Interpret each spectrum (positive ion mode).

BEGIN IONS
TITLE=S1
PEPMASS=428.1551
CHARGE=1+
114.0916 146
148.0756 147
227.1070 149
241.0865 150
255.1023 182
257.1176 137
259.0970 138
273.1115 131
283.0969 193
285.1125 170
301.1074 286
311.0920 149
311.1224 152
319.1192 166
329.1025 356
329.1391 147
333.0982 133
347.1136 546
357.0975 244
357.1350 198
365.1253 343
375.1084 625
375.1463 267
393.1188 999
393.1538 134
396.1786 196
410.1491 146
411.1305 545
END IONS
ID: C19H26NO10+; most likely C19H22O10 as [M+NH4]+. No structure assigned. (p = 0.87). It comes off at 161 s.
Assigned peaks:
- 227.1070 C15H15O2+
- 255.1023 C16H15O3+
- 257.1176 C16H17O3+
- 259.0970 C15H15O4+
- 273.1115 C16H17O4+
- 283.0969 C17H15O4+
- 285.1125 C17H17O4+
- 301.1074 C17H17O5+
- 311.0920 C18H15O5+
- 329.1025 C18H17O6+ loss of CH9NO4
- 347.1136 C18H19O7+ loss of CH7NO3
- 357.0975 C19H17O7+ loss of H9NO3
- 375.1084 C19H19O8+ loss of 2 H2O + NH3
- 393.1188 C19H21O9+ loss of H2O + NH3

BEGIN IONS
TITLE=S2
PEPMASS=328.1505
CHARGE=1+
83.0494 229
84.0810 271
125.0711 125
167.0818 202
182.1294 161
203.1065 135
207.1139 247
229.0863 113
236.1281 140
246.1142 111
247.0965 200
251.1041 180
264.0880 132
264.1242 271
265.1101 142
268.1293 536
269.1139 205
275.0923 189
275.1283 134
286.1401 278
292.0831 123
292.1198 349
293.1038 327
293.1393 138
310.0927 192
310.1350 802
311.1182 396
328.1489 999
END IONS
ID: Tentative composition C14H22N3O6+. This ion alone may not settle the call. (p = 0.59). It comes off at 162 s.
Assigned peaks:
- 83.0494 C5H7O+
- 84.0810 C5H10N+
- 125.0711 C6H9N2O+
- 167.0818 C8H11N2O2+
- 182.1294 C9H16N3O+
- 203.1065 C13H15O2+
- 207.1139 C11H15N2O2+
- 236.1281 C13H18NO3+ loss of CH4N2O3
- 268.1293 C12H18N3O4+ loss of C2H4O2
- 269.1139 C12H17N2O5+ loss of C2H5NO
- 286.1401 C12H20N3O5+ loss of C2H2O
- 328.1489 precursor

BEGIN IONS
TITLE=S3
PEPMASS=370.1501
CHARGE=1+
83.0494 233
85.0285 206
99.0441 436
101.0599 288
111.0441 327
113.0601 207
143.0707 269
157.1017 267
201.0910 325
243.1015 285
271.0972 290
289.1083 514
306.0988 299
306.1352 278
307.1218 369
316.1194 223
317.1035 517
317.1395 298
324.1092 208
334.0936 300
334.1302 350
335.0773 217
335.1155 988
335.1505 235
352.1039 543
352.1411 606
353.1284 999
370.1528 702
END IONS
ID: Losses from the precursor: 2 H2O to 334.1302, C2H6O to 324.1092, 3 H2O to 316.1194, CH2O2 + H2O to 306.1352. Low-mass fragments fit 157.1017 C12H13+, 143.0707 C7H11O3+, 113.0601 C6H9O2+, 111.0441 C6H7O2+, 101.0599 C5H9O2+, 99.0441 C5H7O2+, 85.0285 C4H5O2+, 83.0494 C5H7O+. It comes off at 160 s.

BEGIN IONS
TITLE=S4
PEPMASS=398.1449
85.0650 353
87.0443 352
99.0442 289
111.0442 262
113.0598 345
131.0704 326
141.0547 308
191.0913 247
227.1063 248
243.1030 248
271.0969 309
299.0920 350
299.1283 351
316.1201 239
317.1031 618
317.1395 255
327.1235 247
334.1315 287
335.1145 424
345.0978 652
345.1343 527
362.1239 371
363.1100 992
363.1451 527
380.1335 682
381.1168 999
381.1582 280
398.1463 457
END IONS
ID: The ion is C18H24NO9+. (p = 0.99). It comes off at 171 s.
Assigned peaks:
- 85.0650 C5H9O+
- 87.0443 C4H7O2+
- 99.0442 C5H7O2+
- 111.0442 C6H7O2+
- 113.0598 C6H9O2+
- 131.0704 C6H11O3+
- 141.0547 C7H9O3+
- 191.0913 C8H15O5+
- 227.1063 C15H15O2+
- 271.0969 C16H15O4+
- 299.0920 C17H15O5+ loss of CH9NO4
- 317.1031 C17H17O6+ loss of CH7NO3
- 345.0978 C18H17O7+ loss of 2 H2O + NH3
- 362.1239 C18H20NO7+ loss of 2 H2O
- 380.1335 C18H22NO8+ loss of H2O
- 398.1463 precursor

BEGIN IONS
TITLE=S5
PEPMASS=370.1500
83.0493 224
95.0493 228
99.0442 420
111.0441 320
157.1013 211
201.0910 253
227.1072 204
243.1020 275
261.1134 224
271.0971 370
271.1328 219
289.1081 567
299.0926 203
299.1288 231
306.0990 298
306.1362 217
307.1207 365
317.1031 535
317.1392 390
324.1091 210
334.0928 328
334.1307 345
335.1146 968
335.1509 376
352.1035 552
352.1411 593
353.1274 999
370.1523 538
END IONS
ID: Losses from the precursor: C2H6O to 324.1091. Low-mass fragments fit 157.1013 C12H13+, 111.0441 C6H7O2+, 99.0442 C5H7O2+, 95.0493 C6H7O+, 83.0493 C5H7O+. It comes off at 173 s.

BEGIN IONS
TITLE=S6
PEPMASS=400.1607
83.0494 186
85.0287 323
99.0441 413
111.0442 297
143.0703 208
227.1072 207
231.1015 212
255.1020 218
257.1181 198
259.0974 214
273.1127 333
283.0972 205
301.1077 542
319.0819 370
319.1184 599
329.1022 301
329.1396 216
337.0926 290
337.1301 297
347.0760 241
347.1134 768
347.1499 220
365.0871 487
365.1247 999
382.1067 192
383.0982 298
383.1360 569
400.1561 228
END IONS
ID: C18H26NO9+; most likely C18H22O9 as [M+NH4]+. No structure assigned. (p = 0.97). It comes off at 160 s.
Assigned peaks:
- 83.0494 C5H7O+
- 85.0287 C4H5O2+
- 99.0441 C5H7O2+
- 111.0442 C6H7O2+
- 143.0703 C7H11O3+
- 227.1072 C15H15O2+
- 231.1015 C14H15O3+
- 255.1020 C16H15O3+
- 257.1181 C16H17O3+
- 259.0974 C15H15O4+
- 273.1127 C16H17O4+
- 283.0972 C17H15O4+
- 301.1077 C17H17O5+ loss of CH9NO4
- 319.0819 C16H15O7+ loss of C2H11NO2
- 319.1184 C17H19O6+ loss of CH7NO3
- 329.1022 C18H17O6+ loss of H9NO3
- 337.0926 C16H17O8+ loss of C2H9NO
- 347.1134 C18H19O7+ loss of 2 H2O + NH3
- 400.1561 precursor

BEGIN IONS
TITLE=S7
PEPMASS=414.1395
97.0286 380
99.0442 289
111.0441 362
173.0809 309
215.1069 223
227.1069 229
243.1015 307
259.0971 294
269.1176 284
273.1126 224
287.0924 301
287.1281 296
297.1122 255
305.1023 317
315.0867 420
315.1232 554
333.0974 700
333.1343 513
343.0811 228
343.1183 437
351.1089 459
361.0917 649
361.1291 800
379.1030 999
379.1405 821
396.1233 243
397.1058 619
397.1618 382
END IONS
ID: C18H24NO10+; most likely C18H20O10 as [M+NH4]+. No structure assigned. (p = 0.90). It comes off at 173 s.
Assigned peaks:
- 97.0286 C5H5O2+
- 99.0442 C5H7O2+
- 111.0441 C6H7O2+
- 173.0809 C8H13O4+
- 215.1069 C14H15O2+
- 227.1069 C15H15O2+
- 243.1015 C15H15O3+
- 259.0971 C15H15O4+
- 269.1176 C17H17O3+
- 273.1126 C16H17O4+
- 287.0924 C16H15O5+
- 287.1281 C17H19O4+
- 305.1023 C16H17O6+
- 315.0867 C17H15O6+ loss of CH9NO4
- 333.0974 C17H17O7+ loss of CH7NO3
- 343.0811 C18H15O7+ loss of H9NO3
- 361.0917 C18H17O8+ loss of 2 H2O + NH3
- 379.1030 C18H19O9+ loss of H2O + NH3

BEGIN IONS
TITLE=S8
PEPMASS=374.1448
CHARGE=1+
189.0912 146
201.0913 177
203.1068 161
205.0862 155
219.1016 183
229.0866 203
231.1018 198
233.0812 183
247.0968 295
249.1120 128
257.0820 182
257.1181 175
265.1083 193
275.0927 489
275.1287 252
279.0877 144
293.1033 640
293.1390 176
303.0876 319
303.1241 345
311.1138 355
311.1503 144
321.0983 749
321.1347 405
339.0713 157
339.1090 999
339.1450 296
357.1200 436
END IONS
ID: C16H24NO9+; most likely C16H20O9 as [M+NH4]+. No structure assigned. It comes off at 169 s.

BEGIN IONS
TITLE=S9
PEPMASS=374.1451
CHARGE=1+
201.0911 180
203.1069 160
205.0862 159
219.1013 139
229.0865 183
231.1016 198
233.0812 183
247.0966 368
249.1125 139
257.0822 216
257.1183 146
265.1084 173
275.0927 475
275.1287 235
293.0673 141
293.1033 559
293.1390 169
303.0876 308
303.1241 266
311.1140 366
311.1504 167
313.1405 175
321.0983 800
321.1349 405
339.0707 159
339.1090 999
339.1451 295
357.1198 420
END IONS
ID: C16H24NO9+; most likely C16H20O9 as [M+NH4]+. No structure assigned. It comes off at 163 s.

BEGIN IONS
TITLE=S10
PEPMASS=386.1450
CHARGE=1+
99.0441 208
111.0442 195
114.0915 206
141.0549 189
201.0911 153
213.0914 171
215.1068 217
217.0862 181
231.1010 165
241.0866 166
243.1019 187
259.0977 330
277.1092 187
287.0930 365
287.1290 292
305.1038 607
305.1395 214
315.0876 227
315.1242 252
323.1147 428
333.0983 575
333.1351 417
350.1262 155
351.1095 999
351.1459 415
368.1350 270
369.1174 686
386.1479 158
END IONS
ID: The ion is C17H24NO9+. It comes off at 164 s.

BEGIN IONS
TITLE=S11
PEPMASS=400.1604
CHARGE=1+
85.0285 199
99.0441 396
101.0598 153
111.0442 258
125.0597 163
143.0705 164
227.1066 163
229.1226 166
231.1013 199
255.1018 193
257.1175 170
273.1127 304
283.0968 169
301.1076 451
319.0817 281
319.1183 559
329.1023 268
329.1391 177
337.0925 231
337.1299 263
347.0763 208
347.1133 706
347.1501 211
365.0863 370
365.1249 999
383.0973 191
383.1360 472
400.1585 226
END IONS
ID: C18H26NO9+; most likely C18H22O9 as [M+NH4]+. No structure assigned. (p = 0.97). It comes off at 165 s.
Assigned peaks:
- 85.0285 C4H5O2+
- 99.0441 C5H7O2+
- 101.0598 C5H9O2+
- 111.0442 C6H7O2+
- 125.0597 C7H9O2+
- 143.0705 C7H11O3+
- 227.1066 C15H15O2+
- 229.1226 C15H17O2+
- 231.1013 C14H15O3+
- 255.1018 C16H15O3+
- 257.1175 C16H17O3+
- 273.1127 C16H17O4+
- 283.0968 C17H15O4+
- 301.1076 C17H17O5+ loss of CH9NO4
- 319.0817 C16H15O7+ loss of C2H11NO2
- 319.1183 C17H19O6+ loss of CH7NO3
- 329.1023 C18H17O6+ loss of H9NO3
- 337.0925 C16H17O8+ loss of C2H9NO
- 347.1133 C18H19O7+ loss of 2 H2O + NH3
- 400.1585 precursor

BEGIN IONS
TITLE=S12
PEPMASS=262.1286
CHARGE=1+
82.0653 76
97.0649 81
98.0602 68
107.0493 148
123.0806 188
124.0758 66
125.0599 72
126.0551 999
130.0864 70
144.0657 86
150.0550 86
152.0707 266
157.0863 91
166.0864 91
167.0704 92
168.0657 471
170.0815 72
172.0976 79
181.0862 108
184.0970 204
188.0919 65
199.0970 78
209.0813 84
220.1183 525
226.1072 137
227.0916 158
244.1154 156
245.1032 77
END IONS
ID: C11H20NO6+; most likely C11H19NO6 as [M+H]+. No structure assigned. (p = 0.83). It comes off at 164 s.
Assigned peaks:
- 82.0653 C5H8N+
- 97.0649 C6H9O+
- 98.0602 C5H8NO+
- 107.0493 C7H7O+
- 123.0806 C8H11O+
- 124.0758 C7H10NO+
- 125.0599 C7H9O2+
- 126.0551 C6H8NO2+
- 130.0864 C6H12NO2+
- 144.0657 C6H10NO3+
- 150.0550 C8H8NO2+
- 152.0707 C8H10NO2+
- 157.0863 C8H13O3+
- 166.0864 C9H12NO2+ loss of C2H8O4
- 167.0704 C9H11O3+ loss of C2H9NO3
- 168.0657 C8H10NO3+ loss of C3H10O3
- 170.0815 C8H12NO3+ loss of C3H8O3
- 172.0976 C8H14NO3+ loss of C3H6O3
- 181.0862 C10H13O3+ loss of CH7NO3
- 184.0970 C9H14NO3+ loss of C2H6O3
- 188.0919 C8H14NO4+ loss of C3H6O2
- 199.0970 C10H15O4+ loss of CH5NO2
- 209.0813 C11H13O4+ loss of 2 H2O + NH3
- 220.1183 C9H18NO5+ loss of C2H2O
- 226.1072 C11H16NO4+ loss of 2 H2O
- 227.0916 C11H15O5+ loss of H2O + NH3

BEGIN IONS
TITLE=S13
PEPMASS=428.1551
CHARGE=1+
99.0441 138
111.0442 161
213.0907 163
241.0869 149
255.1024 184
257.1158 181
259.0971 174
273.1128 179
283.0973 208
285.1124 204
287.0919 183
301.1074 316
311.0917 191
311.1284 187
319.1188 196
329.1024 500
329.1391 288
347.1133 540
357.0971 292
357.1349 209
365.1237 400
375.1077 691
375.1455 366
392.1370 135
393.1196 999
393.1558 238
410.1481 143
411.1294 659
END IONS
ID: C19H26NO10+; most likely C19H22O10 as [M+NH4]+. No structure assigned. (p = 0.89). It comes off at 168 s.
Assigned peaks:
- 99.0441 C5H7O2+
- 111.0442 C6H7O2+
- 213.0907 C14H13O2+
- 255.1024 C16H15O3+
- 259.0971 C15H15O4+
- 273.1128 C16H17O4+
- 283.0973 C17H15O4+
- 285.1124 C17H17O4+
- 287.0919 C16H15O5+
- 301.1074 C17H17O5+
- 311.0917 C18H15O5+
- 319.1188 C17H19O6+
- 329.1024 C18H17O6+ loss of CH9NO4
- 347.1133 C18H19O7+ loss of CH7NO3
- 357.0971 C19H17O7+ loss of H9NO3
- 365.1237 C18H21O8+ loss of CH5NO2
- 375.1077 C19H19O8+ loss of 2 H2O + NH3
- 411.1294 C19H23O10+ loss of NH3

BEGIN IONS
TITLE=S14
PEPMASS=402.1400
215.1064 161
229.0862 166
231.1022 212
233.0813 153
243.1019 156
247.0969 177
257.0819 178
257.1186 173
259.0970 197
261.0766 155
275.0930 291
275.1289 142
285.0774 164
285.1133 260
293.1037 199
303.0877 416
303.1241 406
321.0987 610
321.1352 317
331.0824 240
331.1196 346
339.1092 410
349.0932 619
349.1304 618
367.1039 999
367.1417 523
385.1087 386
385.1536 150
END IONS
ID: C17H24NO10+; most likely C17H20O10 as [M+NH4]+. No structure assigned. It comes off at 161 s.

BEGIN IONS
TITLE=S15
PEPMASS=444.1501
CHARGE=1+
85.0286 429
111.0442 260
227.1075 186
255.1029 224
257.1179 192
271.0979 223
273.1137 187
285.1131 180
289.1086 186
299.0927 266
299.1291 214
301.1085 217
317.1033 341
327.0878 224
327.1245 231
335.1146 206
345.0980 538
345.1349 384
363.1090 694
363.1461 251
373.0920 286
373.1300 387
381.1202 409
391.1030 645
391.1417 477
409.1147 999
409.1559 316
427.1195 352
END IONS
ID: C19H26NO11+; most likely C19H22O11 as [M+NH4]+. No structure assigned. It comes off at 168 s.

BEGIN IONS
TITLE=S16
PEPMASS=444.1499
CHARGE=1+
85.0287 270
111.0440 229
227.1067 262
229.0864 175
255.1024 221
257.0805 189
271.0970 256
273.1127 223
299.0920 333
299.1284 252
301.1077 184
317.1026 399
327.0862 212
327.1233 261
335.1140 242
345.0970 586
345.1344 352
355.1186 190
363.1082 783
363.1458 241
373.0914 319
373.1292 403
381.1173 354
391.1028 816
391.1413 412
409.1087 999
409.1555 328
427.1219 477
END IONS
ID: C19H26NO11+; most likely C19H22O11 as [M+NH4]+. No structure assigned. (p = 0.97). It comes off at 162 s.
Assigned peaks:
- 85.0287 C4H5O2+
- 111.0440 C6H7O2+
- 227.1067 C15H15O2+
- 229.0864 C14H13O3+
- 255.1024 C16H15O3+
- 271.0970 C16H15O4+
- 273.1127 C16H17O4+
- 299.0920 C17H15O5+
- 299.1284 C18H19O4+
- 301.1077 C17H17O5+
- 317.1026 C17H17O6+
- 327.0862 C18H15O6+
- 345.0970 C18H17O7+ loss of CH9NO4
- 363.1082 C18H19O8+ loss of CH7NO3
- 373.0914 C19H17O8+ loss of H9NO3
- 381.1173 C18H21O9+ loss of CH5NO2
- 391.1028 C19H19O9+ loss of 2 H2O + NH3

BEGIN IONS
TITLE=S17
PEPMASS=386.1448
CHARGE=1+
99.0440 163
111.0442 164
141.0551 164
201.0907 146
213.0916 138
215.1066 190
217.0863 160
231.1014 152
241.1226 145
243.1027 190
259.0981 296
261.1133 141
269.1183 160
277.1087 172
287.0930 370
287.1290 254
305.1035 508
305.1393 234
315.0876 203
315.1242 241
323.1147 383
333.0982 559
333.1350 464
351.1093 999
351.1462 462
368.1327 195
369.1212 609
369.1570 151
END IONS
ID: C17H24NO9+; most likely C17H20O9 as [M+NH4]+. No structure assigned. It comes off at 170 s.

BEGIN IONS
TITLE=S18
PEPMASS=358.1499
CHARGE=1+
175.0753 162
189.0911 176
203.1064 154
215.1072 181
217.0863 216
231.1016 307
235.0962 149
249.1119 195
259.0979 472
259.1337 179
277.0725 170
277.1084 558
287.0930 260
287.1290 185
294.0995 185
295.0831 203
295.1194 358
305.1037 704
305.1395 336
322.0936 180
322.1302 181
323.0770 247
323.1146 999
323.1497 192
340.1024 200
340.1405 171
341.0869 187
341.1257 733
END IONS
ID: The ion is C16H24NO8+. This scan alone may not settle the call. It comes off at 172 s.

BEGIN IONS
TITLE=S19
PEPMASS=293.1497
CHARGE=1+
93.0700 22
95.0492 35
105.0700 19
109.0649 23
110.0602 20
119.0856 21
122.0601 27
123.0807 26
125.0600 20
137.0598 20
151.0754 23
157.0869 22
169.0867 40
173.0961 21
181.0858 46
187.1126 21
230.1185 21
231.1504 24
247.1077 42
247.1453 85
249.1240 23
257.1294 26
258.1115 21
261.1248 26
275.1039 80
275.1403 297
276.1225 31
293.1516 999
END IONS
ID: Losses from the precursor: NH3 to 276.1225, H2O to 275.1403, CH2O2 to 247.1453, C2H6O to 247.1077. Low-mass fragments fit 151.0754 C9H11O2+, 137.0598 C8H9O2+, 125.0600 C7H9O2+, 123.0807 C8H11O+, 122.0601 C7H8NO+, 119.0856 C9H11+, 110.0602 C6H8NO+, 109.0649 C7H9O+, 105.0700 C8H9+, 95.0492 C6H7O+, 93.0700 C7H9+. It comes off at 165 s.

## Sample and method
Source given for the study: environmental samples
MS platform: Q Exactive
Study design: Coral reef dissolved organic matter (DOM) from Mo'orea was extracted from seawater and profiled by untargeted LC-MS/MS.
Method: Q Exactive LC-MS/MS, PPL extract
Material: seawater DOM (PPL extract)
Setting: coral reef, Mo'orea
Title: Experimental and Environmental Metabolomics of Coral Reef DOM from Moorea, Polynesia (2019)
